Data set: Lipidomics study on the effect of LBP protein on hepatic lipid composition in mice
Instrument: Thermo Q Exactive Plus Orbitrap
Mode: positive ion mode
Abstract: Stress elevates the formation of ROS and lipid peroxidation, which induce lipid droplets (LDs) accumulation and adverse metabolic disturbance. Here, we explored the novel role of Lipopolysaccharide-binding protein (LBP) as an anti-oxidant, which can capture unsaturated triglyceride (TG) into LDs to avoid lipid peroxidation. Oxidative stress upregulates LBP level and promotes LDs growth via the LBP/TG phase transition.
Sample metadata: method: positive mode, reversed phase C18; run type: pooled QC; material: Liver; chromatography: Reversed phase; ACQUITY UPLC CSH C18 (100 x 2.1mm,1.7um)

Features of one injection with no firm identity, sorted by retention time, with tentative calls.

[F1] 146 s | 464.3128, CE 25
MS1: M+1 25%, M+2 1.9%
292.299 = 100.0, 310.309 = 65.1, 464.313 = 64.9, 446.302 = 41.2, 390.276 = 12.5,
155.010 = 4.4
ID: Likely formula C23H46NO6P ([M+H]+, ion C23H47NO6P+).

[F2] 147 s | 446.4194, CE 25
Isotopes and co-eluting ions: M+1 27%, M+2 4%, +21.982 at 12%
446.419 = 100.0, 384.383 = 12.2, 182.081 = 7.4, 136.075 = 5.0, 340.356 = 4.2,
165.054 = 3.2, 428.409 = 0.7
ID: Best ion formula, uncertain: C26H56NO4+.

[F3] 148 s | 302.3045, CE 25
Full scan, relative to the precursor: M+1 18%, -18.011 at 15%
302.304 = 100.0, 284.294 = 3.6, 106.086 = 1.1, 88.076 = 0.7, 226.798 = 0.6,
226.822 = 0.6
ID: Ion formula C18H40NO2+; adduct and structure open.

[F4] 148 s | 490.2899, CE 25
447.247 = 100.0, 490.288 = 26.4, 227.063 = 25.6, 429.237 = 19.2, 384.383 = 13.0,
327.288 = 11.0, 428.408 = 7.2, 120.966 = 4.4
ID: Ion formula C22H46NNaO7P+; adduct and structure open. The spectrum may be mixed.

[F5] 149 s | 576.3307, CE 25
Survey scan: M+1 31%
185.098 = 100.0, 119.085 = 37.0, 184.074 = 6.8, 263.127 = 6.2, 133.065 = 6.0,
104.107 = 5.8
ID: Fragments with one fitting formula: 119.085 C9H11+, 104.107 C5H14NO+.

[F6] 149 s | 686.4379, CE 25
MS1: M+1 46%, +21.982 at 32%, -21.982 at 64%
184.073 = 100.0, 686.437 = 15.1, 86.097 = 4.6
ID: Best ion formula, uncertain: C36H65NO9P+. Class: Glycerophospholipids. (p = 0.63).
Annotated peaks: m/z 686.437 precursor; m/z 184.073 C5H15NO4P+; m/z 86.097 C5H12N+

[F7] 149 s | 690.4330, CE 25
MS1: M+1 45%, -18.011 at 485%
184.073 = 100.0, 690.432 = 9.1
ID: Ranked ion formulas (unconfirmed): C35H65NO10P+, score 0.76.

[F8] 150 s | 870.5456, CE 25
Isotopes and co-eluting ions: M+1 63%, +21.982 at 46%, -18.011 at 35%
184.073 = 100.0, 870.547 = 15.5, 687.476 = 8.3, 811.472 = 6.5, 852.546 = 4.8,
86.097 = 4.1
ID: Best ion formula, uncertain: C46H81NO12P+. (p = 0.76).
Ranked candidates: CCCCCC(O)C=CC1C(=O)CC(O)C1CCCCCCC(=O)OC(COC(=O)CCCCCCCCc1oc(CCC)c(C)c1C)COP(=O)(O)OCC[N+](C)(C)C as [M+H]+: 15%; CCCCCC(O)C=CC1C(=O)CC(O)C1CCCCCCC(=O)OCC(COP(=O)(O)OCC[N+](C)(C)C)OC(=O)CCCCCCCCc1oc(CCC)c(C)c1C as [M+H]+: 8%; CCC=CCC(C=CC1C2CC(OO2)C1CC=CCCCC(=O)OC(COC(=O)CCCCCCCC=CCCCCCCCC)COP(=O)([O-])OCC[N+](C)(C)C)OO as [M+H]+: 3%; something else: 74%
Annotated peaks: m/z 870.547 precursor; m/z 687.476 C41H68O6P+; m/z 184.073 C5H15NO4P+; m/z 86.097 C5H12N+

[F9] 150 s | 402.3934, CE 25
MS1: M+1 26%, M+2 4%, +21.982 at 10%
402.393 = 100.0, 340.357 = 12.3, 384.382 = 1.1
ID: Ion formula C24H52NO3+; adduct and structure open.

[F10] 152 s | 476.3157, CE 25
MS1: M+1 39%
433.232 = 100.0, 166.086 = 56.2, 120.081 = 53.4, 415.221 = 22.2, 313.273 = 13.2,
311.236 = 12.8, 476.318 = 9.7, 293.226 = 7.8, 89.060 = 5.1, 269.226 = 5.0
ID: Fragments with one fitting formula: 120.081 C8H10N+, 89.060 C4H9O2+. Often a marker: 120.081 (phenylalanine immonium); isomers are possible.

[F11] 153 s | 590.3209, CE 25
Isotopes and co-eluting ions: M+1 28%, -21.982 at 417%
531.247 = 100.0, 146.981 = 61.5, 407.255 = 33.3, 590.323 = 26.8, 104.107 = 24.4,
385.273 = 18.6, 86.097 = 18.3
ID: Ion formula C30H50NNaO7P+; adduct and structure open. (p = 0.97).
Annotated peaks: m/z 590.323 precursor; m/z 407.255 C18H41NaO6P+; m/z 146.981 C2H5NaO4P+; m/z 104.107 C5H14NO+; m/z 86.097 C5H12N+

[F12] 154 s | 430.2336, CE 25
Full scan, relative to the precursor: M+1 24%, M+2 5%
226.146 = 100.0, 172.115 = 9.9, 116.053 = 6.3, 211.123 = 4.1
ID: Ranked ion formulas (unconfirmed): C24H36N3S2+, score 0.19.

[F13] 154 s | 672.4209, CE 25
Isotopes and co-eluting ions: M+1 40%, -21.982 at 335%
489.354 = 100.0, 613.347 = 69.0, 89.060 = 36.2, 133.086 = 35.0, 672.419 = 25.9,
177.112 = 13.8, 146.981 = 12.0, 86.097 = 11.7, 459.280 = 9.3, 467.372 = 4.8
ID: A weak lead: PC 25:1;O, C33H64NO9P, [M+Na]+. (p = 0.65).
Annotated peaks: m/z 672.419 precursor; m/z 613.347 C30H55NaO9P+; m/z 489.354 C28H50NaO5+; m/z 146.981 C2H5NaO4P+; m/z 86.097 C5H12N+

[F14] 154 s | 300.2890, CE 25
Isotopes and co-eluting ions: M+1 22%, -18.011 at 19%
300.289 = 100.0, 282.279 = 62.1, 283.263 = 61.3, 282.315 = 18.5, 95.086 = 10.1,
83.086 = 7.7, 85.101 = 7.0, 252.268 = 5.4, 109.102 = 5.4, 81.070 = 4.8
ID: [M+H]+ of C18H37NO2; probably Palmitoylethanolamide, CCCCCCCCCCCCCCCC(=O)NCCO or a near isomer. Class: Organonitrogen compounds. (p = 0.74).
Ranked candidates for C18H37NO2 [M+H]+: Palmitoylethanolamide, CCCCCCCCCCCCCCCC(=O)NCCO: 74%; 2-aminoethyl hexadecanoate, CCCCCCCCCCCCCCCC(=O)OCCN: 4%; something else: 22%
Annotated peaks: m/z 300.289 precursor; m/z 283.263 C18H35O2+; m/z 282.279 C18H36NO+; m/z 252.268 C17H34N+; m/z 109.102 C8H13+; m/z 95.086 C7H11+; m/z 85.101 C6H13+; m/z 83.086 C6H11+; m/z 81.070 C6H9+

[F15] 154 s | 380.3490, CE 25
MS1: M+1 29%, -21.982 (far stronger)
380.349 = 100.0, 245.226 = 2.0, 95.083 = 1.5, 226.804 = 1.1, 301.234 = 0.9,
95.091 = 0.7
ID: Ion formula C22H47NNaO2+; adduct and structure open. Another ion of the same compound would help confirm this.

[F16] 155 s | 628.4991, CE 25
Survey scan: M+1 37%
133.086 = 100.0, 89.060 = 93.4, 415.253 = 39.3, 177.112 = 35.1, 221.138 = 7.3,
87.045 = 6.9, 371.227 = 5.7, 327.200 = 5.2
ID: Tentatively CCCCCCCCCCCCCCOCCOCCOCCOCCOCCOCCOCCOCCOCCO or a related isomer (C32H66O10, [M+NH4]+). Class: Organooxygen compounds. (p = 0.65).
Ranked candidates for C32H66O10 [M+NH4]+: CCCCCCCCCCCCCCOCCOCCOCCOCCOCCOCCOCCOCCOCCO: 65%; something else: 35%
Annotated peaks: m/z 415.253 C18H39O10+; m/z 371.227 C16H35O9+; m/z 221.138 C10H21O5+; m/z 177.112 C8H17O4+; m/z 133.086 C6H13O3+; m/z 89.060 C4H9O2+; m/z 87.045 C4H7O2+

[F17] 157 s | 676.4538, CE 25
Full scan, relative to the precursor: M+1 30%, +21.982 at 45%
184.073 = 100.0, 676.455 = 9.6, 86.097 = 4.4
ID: Best ion formula, uncertain: C35H67NO9P+.
Annotated peaks: m/z 676.455 precursor; m/z 184.073 C5H15NO4P+; m/z 86.097 C5H12N+

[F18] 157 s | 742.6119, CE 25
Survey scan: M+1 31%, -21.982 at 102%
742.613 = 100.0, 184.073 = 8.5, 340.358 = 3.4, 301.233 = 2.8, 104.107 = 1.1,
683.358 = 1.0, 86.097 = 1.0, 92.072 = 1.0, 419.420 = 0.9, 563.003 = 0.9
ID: Fragments with one fitting formula: 104.107 C5H14NO+, 86.097 C5H12N+.

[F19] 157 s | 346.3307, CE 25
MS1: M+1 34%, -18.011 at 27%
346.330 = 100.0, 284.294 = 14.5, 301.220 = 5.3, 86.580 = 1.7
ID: Best ion formula, uncertain: C20H44NO3+. Another ion of the same compound would help confirm this.

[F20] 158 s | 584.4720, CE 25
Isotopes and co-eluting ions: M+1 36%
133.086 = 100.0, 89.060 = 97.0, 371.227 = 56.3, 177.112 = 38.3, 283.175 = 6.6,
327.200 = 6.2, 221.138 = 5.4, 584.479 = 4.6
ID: Tentatively CCCCCCCCCCCCCCOCCOCCOCCOCCOCCOCCOCCOCCO or a related isomer (C30H62O9, [M+NH4]+). Class: Organooxygen compounds. (p = 0.59).
Ranked candidates for C30H62O9 [M+NH4]+: CCCCCCCCCCCCCCOCCOCCOCCOCCOCCOCCOCCOCCO: 59%; something else: 41%
Annotated peaks: m/z 584.479 precursor; m/z 283.175 C12H27O7+; m/z 177.112 C8H17O4+; m/z 133.086 C6H13O3+; m/z 89.060 C4H9O2+

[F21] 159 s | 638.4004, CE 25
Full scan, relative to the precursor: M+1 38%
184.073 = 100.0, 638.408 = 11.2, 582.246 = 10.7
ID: A weak lead: PC 23:1;O2, C31H60NO10P, [M+H]+. (p = 0.61).
Annotated peaks: m/z 638.408 precursor; m/z 184.073 C5H15NO4P+

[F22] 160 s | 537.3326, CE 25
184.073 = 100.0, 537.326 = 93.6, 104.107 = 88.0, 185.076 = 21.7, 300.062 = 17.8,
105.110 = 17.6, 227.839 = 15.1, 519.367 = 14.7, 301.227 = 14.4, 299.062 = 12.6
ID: Fragments with one fitting formula: 104.107 C5H14NO+. Often a marker: 104.107 (choline); isomers are possible.

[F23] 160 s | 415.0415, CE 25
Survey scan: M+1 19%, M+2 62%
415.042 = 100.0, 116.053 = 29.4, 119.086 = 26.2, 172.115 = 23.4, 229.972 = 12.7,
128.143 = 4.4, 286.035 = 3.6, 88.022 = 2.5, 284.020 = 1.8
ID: Fragments with one fitting formula: 128.143 C8H18N+, 119.086 C9H11+.

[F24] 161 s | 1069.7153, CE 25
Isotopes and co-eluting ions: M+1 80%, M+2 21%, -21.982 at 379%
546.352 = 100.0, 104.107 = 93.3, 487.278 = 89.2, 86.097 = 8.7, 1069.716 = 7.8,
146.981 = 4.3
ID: Ion formula C52H108N2NaO14P2+; adduct and structure open. Class: Glycerophospholipids. (p = 0.99).
Annotated peaks: m/z 1069.716 precursor; m/z 104.107 C5H14NO+; m/z 86.097 C5H12N+

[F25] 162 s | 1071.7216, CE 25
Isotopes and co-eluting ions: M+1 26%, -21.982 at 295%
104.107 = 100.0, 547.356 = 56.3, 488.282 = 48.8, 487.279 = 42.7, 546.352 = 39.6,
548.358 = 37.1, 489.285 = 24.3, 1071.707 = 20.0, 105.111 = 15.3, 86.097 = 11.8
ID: Ion formula C52H108N2NaO14P2+; adduct and structure open. What was isolated is the M+2 isotope of that ion. (p = 0.95)

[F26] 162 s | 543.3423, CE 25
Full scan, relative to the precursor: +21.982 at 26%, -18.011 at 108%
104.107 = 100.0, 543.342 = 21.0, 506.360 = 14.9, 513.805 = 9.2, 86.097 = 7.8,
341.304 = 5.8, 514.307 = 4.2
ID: Fragments with one fitting formula: 104.107 C5H14NO+, 86.097 C5H12N+. Often a marker: 104.107 (choline); isomers are possible.

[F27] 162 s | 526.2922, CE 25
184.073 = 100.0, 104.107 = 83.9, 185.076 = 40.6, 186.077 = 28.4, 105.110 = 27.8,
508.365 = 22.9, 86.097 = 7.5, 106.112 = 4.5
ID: Probably LPE 22:6, C27H44NO7P, as [M+H]+. A better scan would help confirm this. (p = 0.76) The spectrum may be mixed.
Annotated peaks: m/z 184.073 C5H15NO4P+; m/z 104.107 C5H14NO+; m/z 86.097 C5H12N+

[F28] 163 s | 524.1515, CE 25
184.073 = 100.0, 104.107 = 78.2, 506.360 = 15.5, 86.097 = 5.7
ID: Fragments with one fitting formula: 104.107 C5H14NO+, 86.097 C5H12N+. Often a marker: 104.107 (choline); isomers are possible. Ranked ion formulas (unconfirmed): C20H31NO13P+, score 0.65; C25H27NNaO10+, score 0.33. The spectrum may be mixed.

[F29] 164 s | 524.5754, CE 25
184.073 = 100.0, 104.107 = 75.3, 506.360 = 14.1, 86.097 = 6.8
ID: Fragments with one fitting formula: 104.107 C5H14NO+, 86.097 C5H12N+. Often a marker: 104.107 (choline); isomers are possible. The spectrum may be mixed.

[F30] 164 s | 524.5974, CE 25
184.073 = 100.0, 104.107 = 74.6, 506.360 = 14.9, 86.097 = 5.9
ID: Fragments with one fitting formula: 104.107 C5H14NO+, 86.097 C5H12N+. Often a marker: 104.107 (choline); isomers are possible. The spectrum may be mixed.

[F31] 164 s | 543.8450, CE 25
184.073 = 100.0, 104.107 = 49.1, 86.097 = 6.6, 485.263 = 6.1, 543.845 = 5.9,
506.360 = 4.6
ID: Fragments with one fitting formula: 104.107 C5H14NO+, 86.097 C5H12N+. Often a marker: 104.107 (choline); isomers are possible. The spectrum may be mixed.

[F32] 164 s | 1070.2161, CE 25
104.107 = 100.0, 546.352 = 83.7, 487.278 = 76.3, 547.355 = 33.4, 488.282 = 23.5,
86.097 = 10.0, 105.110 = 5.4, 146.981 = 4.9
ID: Fragments with one fitting formula: 104.107 C5H14NO+, 86.097 C5H12N+. Often a marker: 104.107 (choline); isomers are possible.

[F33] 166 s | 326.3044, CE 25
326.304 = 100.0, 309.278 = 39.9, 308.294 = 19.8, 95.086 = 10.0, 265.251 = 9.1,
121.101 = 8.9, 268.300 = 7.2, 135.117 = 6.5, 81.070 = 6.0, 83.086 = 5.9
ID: A weak lead: NAE 18:1, C20H39NO2, [M+H]+. (p = 0.51).
Annotated peaks: m/z 326.304 precursor; m/z 309.278 C20H37O2+; m/z 268.300 C18H38N+; m/z 135.117 C10H15+; m/z 121.101 C9H13+; m/z 95.086 C7H11+; m/z 83.086 C6H11+; m/z 81.070 C6H9+

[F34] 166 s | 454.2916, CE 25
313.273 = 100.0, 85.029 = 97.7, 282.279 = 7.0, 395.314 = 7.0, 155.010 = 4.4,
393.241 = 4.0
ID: Ion formula C21H45NO7P+; adduct and structure open. The spectrum may be mixed.
